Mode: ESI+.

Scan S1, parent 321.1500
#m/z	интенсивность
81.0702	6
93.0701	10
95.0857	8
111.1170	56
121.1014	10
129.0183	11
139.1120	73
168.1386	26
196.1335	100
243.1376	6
Best ion formula, uncertain: C13H25N2O5S+. Estimated probability 0.70. RT 5.9 min.
Structure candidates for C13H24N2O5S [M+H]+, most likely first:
CCCCCCC=CC(=O)NCC(=O)NCCS(=O)(=O)O (in silico) 0.14
none of these 0.86
Annotated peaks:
196.1335 C11H18NO2+
168.1386 C10H18NO+
139.1120 C9H15O+
129.0183 C5H5O4+
121.1014 C9H13+
111.1170 C8H15+
95.0857 C7H11+
93.0701 C7H9+
81.0702 C6H9+

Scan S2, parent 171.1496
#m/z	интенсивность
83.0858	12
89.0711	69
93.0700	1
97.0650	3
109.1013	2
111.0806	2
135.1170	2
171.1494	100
Likely formula C9H18N2O ([M+H]+, ion C9H19N2O+). Estimated probability 0.89. RT 6.0 min.
Structure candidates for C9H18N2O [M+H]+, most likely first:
3-Cyclohexyl-1,1-dimethylurea, CN(C)C(=O)NC1CCCCC1 0.14
1-Cyclohexyl-3-ethylurea, CCNC(=O)NC1CCCCC1 0.05
none of these 0.81
Annotated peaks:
171.1494 C9H19N2O+ precursor
89.0711 C3H9N2O+
83.0858 C6H11+

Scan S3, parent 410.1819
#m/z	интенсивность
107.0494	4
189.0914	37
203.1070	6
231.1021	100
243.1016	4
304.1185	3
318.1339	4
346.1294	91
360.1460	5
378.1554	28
Likely formula C20H27NO8 ([M+H]+, ion C20H28NO8+). Estimated probability 0.74. RT 6.0 min.
Annotated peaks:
378.1554 C19H24NO7+
360.1460 C19H22NO6+
346.1294 C18H20NO6+
318.1339 C17H20NO5+
231.1021 C14H15O3+
203.1070 C13H15O2+
189.0914 C12H13O2+

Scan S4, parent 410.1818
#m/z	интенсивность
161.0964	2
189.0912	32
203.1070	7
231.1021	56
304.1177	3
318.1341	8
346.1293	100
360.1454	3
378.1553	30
Likely formula C20H27NO8 ([M+H]+, ion C20H28NO8+). Estimated probability 0.74. RT 6.1 min.
Annotated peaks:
378.1553 C19H24NO7+
346.1293 C18H20NO6+
318.1341 C17H20NO5+
231.1021 C14H15O3+
203.1070 C13H15O2+
189.0912 C12H13O2+

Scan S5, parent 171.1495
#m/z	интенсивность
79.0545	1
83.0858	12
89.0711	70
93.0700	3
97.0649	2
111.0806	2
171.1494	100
Likely formula C9H18N2O ([M+H]+, ion C9H19N2O+). Estimated probability 0.88. RT 6.2 min.
Structure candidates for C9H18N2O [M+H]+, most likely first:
3-Cyclohexyl-1,1-dimethylurea, CN(C)C(=O)NC1CCCCC1 0.14
1-Cyclohexyl-3-ethylurea, CCNC(=O)NC1CCCCC1 0.05
none of these 0.81
Annotated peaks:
171.1494 C9H19N2O+ precursor
93.0700 C7H9+
89.0711 C3H9N2O+
83.0858 C6H11+

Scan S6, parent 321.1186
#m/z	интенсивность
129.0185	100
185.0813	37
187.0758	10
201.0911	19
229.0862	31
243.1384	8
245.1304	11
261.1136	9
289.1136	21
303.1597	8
Likely formula C13H20O9 ([M+H]+, ion C13H21O9+). This scan alone may not settle the call. Estimated probability 0.90. RT 6.2 min.
Annotated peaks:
187.0758 C12H11O2+
185.0813 C9H13O4+
129.0185 C5H5O4+

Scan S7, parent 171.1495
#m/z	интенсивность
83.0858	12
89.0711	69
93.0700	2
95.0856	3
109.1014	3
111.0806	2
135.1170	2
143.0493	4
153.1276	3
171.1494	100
Likely formula C9H18N2O ([M+H]+, ion C9H19N2O+). Estimated probability 0.88. RT 6.3 min.
Structure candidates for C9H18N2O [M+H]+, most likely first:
3-Cyclohexyl-1,1-dimethylurea, CN(C)C(=O)NC1CCCCC1 0.14
1-Cyclohexyl-3-ethylurea, CCNC(=O)NC1CCCCC1 0.05
none of these 0.81
Annotated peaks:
171.1494 C9H19N2O+ precursor
109.1014 C8H13+
89.0711 C3H9N2O+
83.0858 C6H11+

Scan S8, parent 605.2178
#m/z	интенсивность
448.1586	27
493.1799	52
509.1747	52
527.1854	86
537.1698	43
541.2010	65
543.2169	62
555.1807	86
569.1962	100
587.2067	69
Losses from the precursor: H2O to 587.2067, 2 H2O to 569.1962, CH2O2 + H2O to 541.2010. Formula: undetermined. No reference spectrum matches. RT 6.3 min.

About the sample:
Source given for the study: environmental samples
MS platform: Q Exactive
Preparation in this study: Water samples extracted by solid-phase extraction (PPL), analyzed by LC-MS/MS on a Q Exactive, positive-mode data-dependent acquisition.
Extract: solid-phase extraction (PPL)
Material: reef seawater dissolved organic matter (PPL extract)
Setting: coral reef, Moorea
Title: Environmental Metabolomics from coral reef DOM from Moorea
